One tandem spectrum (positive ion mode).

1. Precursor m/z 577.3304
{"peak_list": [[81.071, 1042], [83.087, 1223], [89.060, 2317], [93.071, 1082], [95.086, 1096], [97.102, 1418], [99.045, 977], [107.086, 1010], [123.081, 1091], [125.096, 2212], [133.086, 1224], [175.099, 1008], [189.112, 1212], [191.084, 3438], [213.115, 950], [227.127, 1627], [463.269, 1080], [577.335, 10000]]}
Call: Fragments with one fitting formula: 133.086 C6H13O3+, 125.096 C8H13O+, 123.081 C8H11O+, 107.086 C8H11+, 97.102 C7H13+, 95.086 C7H11+, 93.071 C7H9+, 89.060 C4H9O2+, 81.071 C6H9+. Commonly read as 133.086 (polyethylene glycol unit), 89.060 (polyethylene glycol unit), though other structures fit. Elutes at 246 s.

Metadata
Listed for the study as a whole: Homo sapiens, environmental samples
MS platform: Orbitrap (Q-Exactive)
Preparation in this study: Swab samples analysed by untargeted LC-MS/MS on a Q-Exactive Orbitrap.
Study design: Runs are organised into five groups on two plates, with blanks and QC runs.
This injection: material: swab
